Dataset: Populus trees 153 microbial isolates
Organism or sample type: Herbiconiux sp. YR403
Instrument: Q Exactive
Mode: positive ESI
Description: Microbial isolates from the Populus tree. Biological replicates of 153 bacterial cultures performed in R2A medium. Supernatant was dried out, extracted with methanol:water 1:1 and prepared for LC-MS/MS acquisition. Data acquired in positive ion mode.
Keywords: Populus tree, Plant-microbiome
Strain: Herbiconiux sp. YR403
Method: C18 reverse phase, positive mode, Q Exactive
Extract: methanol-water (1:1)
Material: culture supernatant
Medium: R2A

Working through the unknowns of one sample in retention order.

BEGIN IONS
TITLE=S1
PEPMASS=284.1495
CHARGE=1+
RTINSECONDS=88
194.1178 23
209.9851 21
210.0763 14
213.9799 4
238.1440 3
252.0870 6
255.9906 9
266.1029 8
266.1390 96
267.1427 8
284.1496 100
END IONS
C14H22NO5+; most likely C14H21NO5 as [M+H]+. No structure assigned. Confidence 0.78.
Peak assignments: 284.1496 = C14H22NO5+ (precursor); 266.1390 = C14H20NO4+ (loss of H2O); 210.0763 = C10H12NO4+ (loss of C4H10O); 194.1178 = C11H16NO2+ (loss of C3H6O3)

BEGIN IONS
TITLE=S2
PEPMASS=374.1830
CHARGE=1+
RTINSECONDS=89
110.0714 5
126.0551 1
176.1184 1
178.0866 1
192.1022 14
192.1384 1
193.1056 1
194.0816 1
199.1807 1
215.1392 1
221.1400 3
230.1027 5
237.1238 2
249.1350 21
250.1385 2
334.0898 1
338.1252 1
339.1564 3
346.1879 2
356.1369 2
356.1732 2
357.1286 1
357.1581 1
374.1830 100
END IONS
Ion formula probably C18H24N5O4+. Confidence 0.80.
Peak assignments: 374.1830 = C18H24N5O4+ (precursor); 356.1732 = C18H22N5O3+ (loss of H2O); 346.1879 = C17H24N5O3+ (loss of CO); 249.1350 = C12H17N4O2+; 237.1238 = C12H17N2O3+; 215.1392 = C10H19N2O3+; 194.0816 = C10H12NO3+; 192.1384 = C12H18NO+; 192.1022 = C11H14NO2+; 178.0866 = C10H12NO2+; 176.1184 = C10H14N3+; 110.0714 = C5H8N3+

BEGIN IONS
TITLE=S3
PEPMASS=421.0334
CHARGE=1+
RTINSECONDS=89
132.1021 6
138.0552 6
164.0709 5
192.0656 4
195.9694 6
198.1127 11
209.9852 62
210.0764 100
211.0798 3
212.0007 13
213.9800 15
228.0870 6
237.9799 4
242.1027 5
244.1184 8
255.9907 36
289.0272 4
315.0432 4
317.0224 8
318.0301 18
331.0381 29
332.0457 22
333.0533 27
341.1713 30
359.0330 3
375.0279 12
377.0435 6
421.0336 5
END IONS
Ion formula probably C17H16Cl2N2NaO5+. Class: Benzene and substituted derivatives. Confidence 0.54.
Peak assignments: 421.0336 = C17H16Cl2N2NaO5+ (precursor); 377.0435 = C16H16Cl2N2NaO3+ (loss of CO2); 375.0279 = C16H14Cl2N2NaO3+ (loss of CH2O2); 255.9907 = C9H9Cl2NNaO2+; 242.1027 = C11H16NO5+; 228.0870 = C10H14NO5+; 213.9800 = C7H7Cl2NNaO+; 212.0007 = C8H9Cl2NNa+; 210.0764 = C10H12NO4+; 209.9852 = C8H7Cl2NNa+; 195.9694 = C7H5Cl2NNa+; 192.0656 = C10H10NO3+; 164.0709 = C9H10NO2+; 138.0552 = C7H8NO2+

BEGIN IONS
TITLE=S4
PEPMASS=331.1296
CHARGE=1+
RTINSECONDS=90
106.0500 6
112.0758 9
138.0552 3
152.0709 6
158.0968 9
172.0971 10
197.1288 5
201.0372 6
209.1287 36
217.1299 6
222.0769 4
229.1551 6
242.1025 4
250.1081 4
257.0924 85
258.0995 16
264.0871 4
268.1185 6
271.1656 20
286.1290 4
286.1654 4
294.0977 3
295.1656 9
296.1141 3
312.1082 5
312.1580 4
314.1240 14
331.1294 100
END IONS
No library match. Formula candidates: C17H19N2O5+ (score 0.21, explains 65%). Fragments with one fitting formula: 172.0971 C8H14NO3+, 158.0968 C11H12N+, 152.0709 C8H10NO2+, 112.0758 C6H10NO+, 106.0500 C3H8NO3+.

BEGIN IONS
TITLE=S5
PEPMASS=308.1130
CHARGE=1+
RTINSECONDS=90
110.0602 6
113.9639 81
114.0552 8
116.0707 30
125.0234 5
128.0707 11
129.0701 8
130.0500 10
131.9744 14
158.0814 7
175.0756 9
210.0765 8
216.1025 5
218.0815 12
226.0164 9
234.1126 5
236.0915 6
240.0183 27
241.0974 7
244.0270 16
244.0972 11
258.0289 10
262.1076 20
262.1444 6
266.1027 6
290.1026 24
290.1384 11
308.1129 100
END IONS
Ion formula probably C15H18NO6+.

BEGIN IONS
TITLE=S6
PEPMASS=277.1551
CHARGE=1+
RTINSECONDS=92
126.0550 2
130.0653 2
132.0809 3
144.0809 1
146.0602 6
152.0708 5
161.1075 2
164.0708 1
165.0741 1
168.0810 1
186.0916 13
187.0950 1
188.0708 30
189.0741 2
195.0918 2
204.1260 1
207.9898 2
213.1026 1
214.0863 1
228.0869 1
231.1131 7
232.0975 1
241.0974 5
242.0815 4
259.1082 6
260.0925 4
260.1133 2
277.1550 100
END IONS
Ion formula probably C15H21N2O3+. Confidence 0.58.
Peak assignments: 277.1550 = C15H21N2O3+ (precursor); 232.0975 = C13H14NO3+ (loss of C2H7N); 231.1131 = C13H15N2O2+ (loss of C2H6O); 195.0918 = C13H11N2+ (loss of C2H10O3); 188.0708 = C11H10NO2+ (loss of C4H11NO); 186.0916 = C12H12NO+ (loss of C3H9NO2); 168.0810 = C12H10N+; 164.0708 = C9H10NO2+; 161.1075 = C10H13N2+; 152.0708 = C8H10NO2+; 146.0602 = C9H8NO+; 144.0809 = C10H10N+; 132.0809 = C9H10N+; 130.0653 = C9H8N+

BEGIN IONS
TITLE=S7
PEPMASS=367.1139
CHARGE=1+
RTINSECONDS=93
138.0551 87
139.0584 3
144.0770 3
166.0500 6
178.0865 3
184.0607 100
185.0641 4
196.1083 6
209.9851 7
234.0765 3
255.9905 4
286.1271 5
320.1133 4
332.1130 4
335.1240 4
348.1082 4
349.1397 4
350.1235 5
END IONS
Ion formula probably C16H19N2O8+. Confidence 0.57.
Peak assignments: 184.0607 = C8H10NO4+; 166.0500 = C8H8NO3+; 138.0551 = C7H8NO2+

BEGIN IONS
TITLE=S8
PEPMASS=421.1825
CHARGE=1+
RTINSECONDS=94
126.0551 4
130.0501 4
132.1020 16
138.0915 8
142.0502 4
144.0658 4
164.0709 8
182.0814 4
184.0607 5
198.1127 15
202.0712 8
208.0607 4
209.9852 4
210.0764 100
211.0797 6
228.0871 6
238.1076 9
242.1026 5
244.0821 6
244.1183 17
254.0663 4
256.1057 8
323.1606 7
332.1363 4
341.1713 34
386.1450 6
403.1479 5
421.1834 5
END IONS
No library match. Formula candidates: C18H33N2O5S2+ (score 0.28, explains 100%). Fragments with one fitting formula: 138.0915 C8H12NO+, 132.1020 C6H14NO2+.

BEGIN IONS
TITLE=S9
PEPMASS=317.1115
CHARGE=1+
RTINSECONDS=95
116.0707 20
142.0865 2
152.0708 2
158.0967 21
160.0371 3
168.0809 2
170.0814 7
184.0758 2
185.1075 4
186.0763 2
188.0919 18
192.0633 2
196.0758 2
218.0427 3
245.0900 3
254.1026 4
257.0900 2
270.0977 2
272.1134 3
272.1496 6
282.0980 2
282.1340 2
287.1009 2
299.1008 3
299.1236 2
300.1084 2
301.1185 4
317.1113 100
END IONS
[M+Na]+ of C14H18N2O5; probably Glutamylphenylalanine, NC(CCC(=O)NC(Cc1ccccc1)C(=O)O)C(=O)O or a near isomer. This scan alone may not settle the call. Confidence 0.84.
Peak assignments: 317.1113 = C14H18N2NaO5+ (precursor); 300.1084 = C14H17N2NaO4+•; 299.1008 = C14H16N2NaO4+ (loss of H2O); 287.1009 = C13H16N2NaO4+ (loss of CH2O); 272.1134 = C13H17N2NaO3+•; 257.0900 = C12H14N2NaO3+ (loss of C2H4O2); 254.1026 = C12H16NO5+ (loss of C2H2NNa); 245.0900 = C11H14N2NaO3+ (loss of C3H4O2); 218.0427 = C9H9NNaO4+ (loss of C5H9NO); 196.0758 = C13H10NO+; 192.0633 = C8H11NNaO3+; 188.0919 = C8H14NO4+; 186.0763 = C8H12NO4+; 185.1075 = C12H13N2+; 184.0758 = C12H10NO+; 170.0814 = C8H12NO3+; 168.0809 = C12H10N+; 160.0371 = C7H7NNaO2+; 158.0967 = C11H12N+; 152.0708 = C8H10NO2+; 142.0865 = C7H12NO2+; 116.0707 = C5H10NO2+
Candidates for C14H18N2O5 [M+Na]+, with the chance of each: Glutamylphenylalanine, NC(CCC(=O)NC(Cc1ccccc1)C(=O)O)C(=O)O: 15%; other: 85%

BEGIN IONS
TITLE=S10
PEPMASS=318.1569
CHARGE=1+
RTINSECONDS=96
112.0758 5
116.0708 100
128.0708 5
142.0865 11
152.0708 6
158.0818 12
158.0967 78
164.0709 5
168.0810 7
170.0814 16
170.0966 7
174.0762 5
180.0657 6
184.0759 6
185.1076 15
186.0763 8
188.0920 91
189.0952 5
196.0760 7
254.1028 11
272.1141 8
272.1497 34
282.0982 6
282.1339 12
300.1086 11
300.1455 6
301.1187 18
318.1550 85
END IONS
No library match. Formula: undetermined. Fragments with one fitting formula: 170.0966 C12H12N+, 170.0814 C8H12NO3+, 158.0967 C11H12N+, 158.0818 C7H12NO3+, 152.0708 C8H10NO2+, 142.0865 C7H12NO2+, 128.0708 C6H10NO2+, 116.0708 C5H10NO2+.

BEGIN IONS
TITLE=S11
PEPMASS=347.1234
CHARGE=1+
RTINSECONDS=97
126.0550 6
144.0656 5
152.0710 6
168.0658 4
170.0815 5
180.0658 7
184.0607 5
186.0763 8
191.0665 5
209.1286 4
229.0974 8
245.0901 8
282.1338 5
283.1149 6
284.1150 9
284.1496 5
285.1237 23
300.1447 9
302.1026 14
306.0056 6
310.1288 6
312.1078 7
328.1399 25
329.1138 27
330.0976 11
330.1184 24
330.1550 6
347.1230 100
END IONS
Ion formula probably C17H19N2O6+. Confidence 0.56.
Peak assignments: 347.1230 = C17H19N2O6+ (precursor); 330.0976 = C17H16NO6+ (loss of NH3); 329.1138 = C17H17N2O5+ (loss of H2O); 302.1026 = C16H16NO5+ (loss of CH3NO); 285.1237 = C16H17N2O3+ (loss of CH2O3); 284.1150 = C16H16N2O3+•; 245.0901 = C10H15NO6+•; 229.0974 = C13H13N2O2+; 191.0665 = C6H11N2O5+; 186.0763 = C8H12NO4+; 184.0607 = C8H10NO4+; 180.0658 = C9H10NO3+; 170.0815 = C8H12NO3+; 168.0658 = C8H10NO3+; 152.0710 = C8H10NO2+; 144.0656 = C6H10NO3+

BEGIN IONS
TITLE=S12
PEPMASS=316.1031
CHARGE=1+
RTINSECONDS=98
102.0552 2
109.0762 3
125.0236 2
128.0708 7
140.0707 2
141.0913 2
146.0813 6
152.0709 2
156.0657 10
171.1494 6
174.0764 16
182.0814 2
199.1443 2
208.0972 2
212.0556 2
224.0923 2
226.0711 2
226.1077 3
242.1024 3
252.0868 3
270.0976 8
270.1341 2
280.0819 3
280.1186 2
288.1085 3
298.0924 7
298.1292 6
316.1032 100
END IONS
Ion formula probably C13H18NO8+. The call may need more than this one scan. Confidence 0.74.
Peak assignments: 316.1032 = C13H18NO8+ (precursor); 298.0924 = C13H16NO7+ (loss of H2O); 288.1085 = C12H18NO7+ (loss of CO); 280.0819 = C13H14NO6+ (loss of 2 H2O); 270.0976 = C12H16NO6+ (loss of CH2O2); 252.0868 = C12H14NO5+ (loss of CH2O2 + H2O); 242.1024 = C11H16NO5+ (loss of C2H2O3); 226.1077 = C11H16NO4+ (loss of C2H2O4); 226.0711 = C10H12NO5+ (loss of C3H6O3); 224.0923 = C11H14NO4+ (loss of C2H4O4); 212.0556 = C9H10NO5+; 208.0972 = C11H14NO3+; 182.0814 = C9H12NO3+; 174.0764 = C7H12NO4+; 156.0657 = C7H10NO3+; 152.0709 = C8H10NO2+; 146.0813 = C6H12NO3+; 141.0913 = C8H13O2+; 140.0707 = C7H10NO2+; 128.0708 = C6H10NO2+; 125.0236 = C6H5O3+; 102.0552 = C4H8NO2+

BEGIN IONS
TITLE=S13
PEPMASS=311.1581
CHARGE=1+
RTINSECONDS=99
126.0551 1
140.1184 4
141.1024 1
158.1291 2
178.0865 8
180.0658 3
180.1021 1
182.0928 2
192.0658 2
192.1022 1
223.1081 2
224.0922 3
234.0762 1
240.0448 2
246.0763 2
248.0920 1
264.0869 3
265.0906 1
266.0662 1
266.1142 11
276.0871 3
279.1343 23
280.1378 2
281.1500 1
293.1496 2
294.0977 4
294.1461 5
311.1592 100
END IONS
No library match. Formula: undetermined. Fragments with one fitting formula: 158.1291 C7H16N3O+, 140.1184 C7H14N3+.

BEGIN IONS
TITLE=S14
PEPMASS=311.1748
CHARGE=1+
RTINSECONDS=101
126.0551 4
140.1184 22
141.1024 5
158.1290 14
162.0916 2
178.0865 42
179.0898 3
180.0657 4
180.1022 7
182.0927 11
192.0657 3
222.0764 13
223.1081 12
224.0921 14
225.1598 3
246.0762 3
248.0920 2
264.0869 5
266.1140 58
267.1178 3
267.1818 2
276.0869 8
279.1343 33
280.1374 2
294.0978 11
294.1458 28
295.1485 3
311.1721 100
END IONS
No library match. Formula: undetermined. Fragments with one fitting formula: 158.1290 C7H16N3O+, 141.1024 C7H13N2O+, 140.1184 C7H14N3+.

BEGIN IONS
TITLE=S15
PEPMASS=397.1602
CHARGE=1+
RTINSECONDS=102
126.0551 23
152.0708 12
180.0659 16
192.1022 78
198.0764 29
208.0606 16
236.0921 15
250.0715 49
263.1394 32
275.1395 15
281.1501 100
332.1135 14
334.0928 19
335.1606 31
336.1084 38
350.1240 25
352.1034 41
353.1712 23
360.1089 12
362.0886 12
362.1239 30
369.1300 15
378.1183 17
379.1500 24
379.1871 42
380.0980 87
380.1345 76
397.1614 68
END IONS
Ion formula probably C18H25N2O8+. Confidence 0.58.
Peak assignments: 397.1614 = C18H25N2O8+ (precursor); 380.1345 = C18H22NO8+ (loss of NH3); 379.1500 = C18H23N2O7+ (loss of H2O); 369.1300 = C16H21N2O8+ (loss of C2H4); 362.1239 = C18H20NO7+ (loss of H2O + NH3); 353.1712 = C17H25N2O6+ (loss of CO2); 352.1034 = C16H18NO8+ (loss of C2H7N); 350.1240 = C17H20NO7+ (loss of CH5NO); 336.1084 = C16H18NO7+ (loss of C2H7NO); 335.1606 = C17H23N2O5+ (loss of CH2O3); 334.0928 = C16H16NO7+ (loss of C2H9NO); 332.1135 = C17H18NO6+ (loss of CH7NO2); 281.1501 = C14H21N2O4+; 275.1395 = C15H19N2O3+; 263.1394 = C14H19N2O3+; 250.0715 = C12H12NO5+; 236.0921 = C12H14NO4+; 208.0606 = C10H10NO4+; 198.0764 = C9H12NO4+; 192.1022 = C11H14NO2+; 180.0659 = C9H10NO3+; 152.0708 = C8H10NO2+
